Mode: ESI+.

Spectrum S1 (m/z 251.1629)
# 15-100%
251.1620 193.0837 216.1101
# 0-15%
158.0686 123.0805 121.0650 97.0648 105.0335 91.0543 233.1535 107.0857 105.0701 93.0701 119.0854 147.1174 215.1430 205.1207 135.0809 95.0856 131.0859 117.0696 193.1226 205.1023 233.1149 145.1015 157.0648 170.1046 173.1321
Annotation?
Losses from the precursor: H2O to 233.1535, 2 H2O to 215.1430, C2H6O to 205.1207. By mass alone: 147.1174 C11H15+, 145.1015 C11H13+, 131.0859 C10H11+, 119.0854 C9H11+, 117.0696 C9H9+, 107.0857 C8H11+, 105.0701 C8H9+, 95.0856 C7H11+, 93.0701 C7H9+, 91.0543 C7H7+. Eluted at 210 s.

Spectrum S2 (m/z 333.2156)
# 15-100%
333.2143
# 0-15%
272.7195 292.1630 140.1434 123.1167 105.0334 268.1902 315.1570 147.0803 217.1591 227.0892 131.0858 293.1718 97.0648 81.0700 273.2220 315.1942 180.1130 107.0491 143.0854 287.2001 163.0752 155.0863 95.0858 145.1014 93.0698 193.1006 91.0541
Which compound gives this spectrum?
By mass alone: 145.1014 C11H13+, 143.0854 C11H11+, 140.1434 C9H18N+, 131.0858 C10H11+, 123.1167 C9H15+, 95.0858 C7H11+, 93.0698 C7H9+, 91.0541 C7H7+, 81.0700 C6H9+. Eluted at 203 s.

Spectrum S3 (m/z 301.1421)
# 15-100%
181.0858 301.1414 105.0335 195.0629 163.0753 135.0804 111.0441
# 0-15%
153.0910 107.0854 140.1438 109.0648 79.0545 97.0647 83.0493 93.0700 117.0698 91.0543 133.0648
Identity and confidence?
Ion formula probably C18H21O4+. Estimated probability 0.72. Eluted at 202 s.
Peaks: 301.1414 C18H21O4+ precursor; 181.0858 C10H13O3+; 163.0753 C10H11O2+; 153.0910 C9H13O2+; 135.0804 C9H11O+; 133.0648 C9H9O+; 117.0698 C9H9+; 111.0441 C6H7O2+; 109.0648 C7H9O+; 107.0854 C8H11+; 105.0335 C7H5O+; 97.0647 C6H9O+; 93.0700 C7H9+; 91.0543 C7H7+; 83.0493 C5H7O+; 79.0545 C6H7+

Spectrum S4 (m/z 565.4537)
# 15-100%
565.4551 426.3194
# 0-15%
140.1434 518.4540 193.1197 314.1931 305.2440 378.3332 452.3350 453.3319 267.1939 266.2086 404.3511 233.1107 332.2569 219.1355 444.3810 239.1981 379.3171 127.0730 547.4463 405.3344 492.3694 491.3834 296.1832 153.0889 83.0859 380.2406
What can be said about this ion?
Ion formula probably C31H62N2NaO5+. Estimated probability 0.56. Eluted at 213 s.
Peaks: 565.4551 C31H62N2NaO5+ precursor; 547.4463 C31H60N2NaO4+ loss of H2O; 492.3694 C27H51NNaO5+ loss of C4H11N; 491.3834 C27H52N2NaO4+ loss of C4H10O; 453.3319 C23H46N2NaO5+; 452.3350 C24H47NNaO5+; 404.3511 C24H47NNaO2+; 380.2406 C19H35NNaO5+; 378.3332 C22H45NNaO2+; 332.2569 C19H35NNaO2+; 314.1931 C14H29NNaO5+; 296.1832 C14H27NNaO4+; 266.2086 C14H29NNaO2+; 239.1981 C13H28NaO2+; 233.1107 C7H18N2NaO5+; 153.0889 C7H14NaO2+; 140.1434 C9H18N+; 127.0730 C5H12NaO2+; 83.0859 C6H11+

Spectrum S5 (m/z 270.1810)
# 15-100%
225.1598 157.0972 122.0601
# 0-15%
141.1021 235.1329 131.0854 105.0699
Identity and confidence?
C13H24N3O3+; most likely C13H23N3O3 as [M+H]+. No structure assigned. Estimated probability 0.85. Eluted at 202 s.
Peaks: 225.1598 C12H21N2O2+ loss of CH3NO; 157.0972 C7H13N2O2+; 141.1021 C7H13N2O+; 131.0854 C10H11+; 122.0601 C7H8NO+; 105.0699 C8H9+

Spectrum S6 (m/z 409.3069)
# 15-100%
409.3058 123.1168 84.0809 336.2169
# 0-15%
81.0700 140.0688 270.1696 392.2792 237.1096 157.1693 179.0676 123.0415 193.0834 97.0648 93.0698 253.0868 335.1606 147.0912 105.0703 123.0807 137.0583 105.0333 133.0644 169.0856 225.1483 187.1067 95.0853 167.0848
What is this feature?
Ion formula probably C23H41N2O4+. Estimated probability 0.57. Eluted at 201 s.
Peaks: 409.3058 C23H41N2O4+ precursor; 392.2792 C23H38NO4+ loss of NH3; 336.2169 C19H30NO4+ loss of C4H11N; 270.1696 C14H24NO4+; 225.1483 C13H21O3+; 187.1067 C8H15N2O3+; 169.0856 C9H13O3+; 167.0848 C13H11+; 157.1693 C9H21N2+; 147.0912 C9H11N2+; 133.0644 C9H9O+; 123.1168 C9H15+; 123.0807 C8H11O+; 105.0703 C8H9+; 105.0333 C7H5O+; 97.0648 C6H9O+; 95.0853 C7H11+; 93.0698 C7H9+; 84.0809 C5H10N+; 81.0700 C6H9+

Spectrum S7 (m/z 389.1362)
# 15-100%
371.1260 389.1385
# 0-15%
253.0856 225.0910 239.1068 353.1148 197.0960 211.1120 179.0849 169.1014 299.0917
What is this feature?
[M+Na]+ of C22H22O5; a weak lead is 2,6-bis[[2-hydroxy-3-(hydroxymethyl)phenyl]methyl]phenol, OCc1cccc(Cc2cccc(Cc3cccc(CO)c3O)c2O)c1O or something close to it. This ion alone may not settle the call. Estimated probability 0.50. Eluted at 204 s.
Peaks: 389.1385 C22H22NaO5+ precursor; 371.1260 C22H20NaO4+ loss of H2O; 299.0917 C17H15O5+ loss of C5H7Na; 253.0856 C16H13O3+; 239.1068 C16H15O2+; 225.0910 C15H13O2+; 211.1120 C15H15O+; 197.0960 C14H13O+; 179.0849 C14H11+; 169.1014 C13H13+

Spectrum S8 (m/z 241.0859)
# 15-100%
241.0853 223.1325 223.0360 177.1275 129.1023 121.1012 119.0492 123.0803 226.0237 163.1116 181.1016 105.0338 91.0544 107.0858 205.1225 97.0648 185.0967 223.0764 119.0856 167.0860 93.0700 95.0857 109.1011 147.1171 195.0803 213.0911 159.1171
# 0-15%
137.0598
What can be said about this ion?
Losses from the precursor: H2O to 223.0764, CO to 213.0911, CH2O2 to 195.0803, C2H2O3 to 167.0860. By mass alone: 119.0856 C9H11+, 93.0700 C7H9+, 91.0544 C7H7+. Eluted at 200 s.

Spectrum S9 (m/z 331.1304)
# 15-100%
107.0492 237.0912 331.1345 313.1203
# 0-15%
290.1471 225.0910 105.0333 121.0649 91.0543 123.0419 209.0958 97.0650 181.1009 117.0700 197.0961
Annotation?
Ion formula probably C22H19O3+. May be an in-source fragment. Estimated probability 0.80. Eluted at 211 s.
Peaks: 331.1345 C22H19O3+ precursor; 313.1203 C22H17O2+ loss of H2O; 237.0912 C16H13O2+ loss of C6H6O; 225.0910 C15H13O2+; 209.0958 C15H13O+; 197.0961 C14H13O+; 181.1009 C14H13+; 121.0649 C8H9O+; 117.0700 C9H9+; 107.0492 C7H7O+; 105.0333 C7H5O+; 97.0650 C6H9O+; 91.0543 C7H7+

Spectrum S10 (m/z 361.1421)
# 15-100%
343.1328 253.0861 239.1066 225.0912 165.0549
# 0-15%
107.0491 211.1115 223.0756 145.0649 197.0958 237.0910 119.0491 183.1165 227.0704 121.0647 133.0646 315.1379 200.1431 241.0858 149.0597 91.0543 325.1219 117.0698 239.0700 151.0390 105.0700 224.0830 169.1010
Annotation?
C23H21O4+; most likely C23H20O4 as [M+H]+. No structure assigned. Estimated probability 0.85. Eluted at 202 s.
Peaks: 343.1328 C23H19O3+ loss of H2O; 325.1219 C23H17O2+ loss of 2 H2O; 315.1379 C22H19O2+ loss of CH2O2; 253.0861 C16H13O3+; 241.0858 C15H13O3+; 239.1066 C16H15O2+; 239.0700 C15H11O3+; 237.0910 C16H13O2+; 227.0704 C14H11O3+; 225.0912 C15H13O2+; 223.0756 C15H11O2+; 211.1115 C15H15O+; 197.0958 C14H13O+; 183.1165 C14H15+; 169.1010 C13H13+; 165.0549 C9H9O3+; 151.0390 C8H7O3+; 149.0597 C9H9O2+; 145.0649 C10H9O+; 133.0646 C9H9O+; 121.0647 C8H9O+; 119.0491 C8H7O+; 117.0698 C9H9+; 107.0491 C7H7O+; 105.0700 C8H9+; 91.0543 C7H7+

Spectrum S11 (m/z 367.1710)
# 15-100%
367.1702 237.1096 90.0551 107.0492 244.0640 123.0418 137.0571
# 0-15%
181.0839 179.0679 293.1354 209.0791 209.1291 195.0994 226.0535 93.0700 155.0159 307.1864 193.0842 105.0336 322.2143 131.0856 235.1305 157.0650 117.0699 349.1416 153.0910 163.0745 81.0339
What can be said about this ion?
C17H28NaO7+; most likely C17H28O7 as [M+Na]+. No structure assigned. A better scan would help confirm this. Estimated probability 0.73. Eluted at 212 s.
Peaks: 367.1702 C17H28NaO7+ precursor; 293.1354 C14H22NaO5+ loss of C3H6O2; 237.1096 C11H18NaO4+; 235.1305 C12H20NaO3+; 209.0791 C9H14NaO4+; 195.0994 C9H16NaO3+; 193.0842 C9H14NaO3+; 181.0839 C8H14NaO3+; 179.0679 C8H12NaO3+; 163.0745 C10H11O2+; 157.0650 C11H9O+; 153.0910 C9H13O2+; 137.0571 C6H10NaO2+; 131.0856 C10H11+; 123.0418 C5H8NaO2+; 117.0699 C9H9+; 107.0492 C7H7O+; 105.0336 C7H5O+; 93.0700 C7H9+; 81.0339 C5H5O+

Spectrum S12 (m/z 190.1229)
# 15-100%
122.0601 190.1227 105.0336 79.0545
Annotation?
Tentatively N-cyclopentylbenzamide, O=C(NC1CCCC1)c1ccccc1 (C12H15NO, [M+H]+). Likely class: Benzene and substituted derivatives. Estimated probability 0.66. Eluted at 213 s.
Candidates for C12H15NO [M+H]+, with the chance of each: N-cyclopentylbenzamide, O=C(NC1CCCC1)c1ccccc1: 0.66; something else: 0.34
Peaks: 190.1227 C12H16NO+ precursor; 122.0601 C7H8NO+ loss of C5H8; 105.0336 C7H5O+ loss of C5H11N; 79.0545 C6H7+

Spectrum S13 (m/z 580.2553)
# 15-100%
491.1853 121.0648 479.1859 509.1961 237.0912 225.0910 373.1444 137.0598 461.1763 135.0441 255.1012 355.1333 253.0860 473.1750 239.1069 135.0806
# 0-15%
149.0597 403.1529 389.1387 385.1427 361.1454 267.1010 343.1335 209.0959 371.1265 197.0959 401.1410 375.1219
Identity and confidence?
Candidate ion formulas, none certain: C32H38NO9+ (96% of fragment height). Eluted at 211 s.

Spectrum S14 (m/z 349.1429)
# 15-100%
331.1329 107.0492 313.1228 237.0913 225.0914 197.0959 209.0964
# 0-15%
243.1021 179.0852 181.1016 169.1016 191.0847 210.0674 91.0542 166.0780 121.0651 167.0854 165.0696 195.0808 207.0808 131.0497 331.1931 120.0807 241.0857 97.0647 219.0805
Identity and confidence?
C22H21O4+; most likely C22H20O4 as [M+H]+. No structure assigned. Estimated probability 0.79. Eluted at 208 s.
Peaks: 331.1329 C22H19O3+ loss of H2O; 313.1228 C22H17O2+ loss of 2 H2O; 243.1021 C15H15O3+; 241.0857 C15H13O3+; 237.0913 C16H13O2+; 225.0914 C15H13O2+; 219.0805 C16H11O+; 209.0964 C15H13O+; 207.0808 C15H11O+; 197.0959 C14H13O+; 195.0808 C14H11O+; 191.0847 C15H11+; 181.1016 C14H13+; 179.0852 C14H11+; 169.1016 C13H13+; 167.0854 C13H11+; 165.0696 C13H9+; 131.0497 C9H7O+; 121.0651 C8H9O+; 107.0492 C7H7O+; 97.0647 C6H9O+; 91.0542 C7H7+

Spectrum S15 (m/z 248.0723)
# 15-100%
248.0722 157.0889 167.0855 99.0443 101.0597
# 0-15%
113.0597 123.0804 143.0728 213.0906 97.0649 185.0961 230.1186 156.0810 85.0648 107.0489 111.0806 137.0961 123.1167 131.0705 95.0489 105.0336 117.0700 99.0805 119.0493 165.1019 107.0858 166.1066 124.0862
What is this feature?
Ion formula probably C11H15NNaO2S+. This ion alone may not settle the call. Estimated probability 0.69. Eluted at 200 s.
Peaks: 248.0722 C11H15NNaO2S+ precursor; 157.0889 C11H11N+•; 143.0728 C10H9N+•; 137.0961 C9H13O+; 123.1167 C9H15+; 123.0804 C8H11O+; 119.0493 C8H7O+; 117.0700 C9H9+; 113.0597 C6H9O2+; 111.0806 C7H11O+; 107.0858 C8H11+; 107.0489 C7H7O+; 105.0336 C7H5O+; 101.0597 C5H9O2+; 99.0805 C6H11O+; 99.0443 C5H7O2+; 97.0649 C6H9O+; 95.0489 C6H7O+; 85.0648 C5H9O+

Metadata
Organism or sample type: Marinobacter
MS platform: Q Exactive
Preparation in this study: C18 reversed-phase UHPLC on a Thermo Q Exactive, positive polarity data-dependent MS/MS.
Study design: Small molecules were examined in the inhibitory zone of Marinobacter cultures. Cultures appear to be grown with and without 3 mM iron, with A and B series replicates, and compared by LC-MS/MS.
Study: Bacterial inhibitory zone exp 20190118
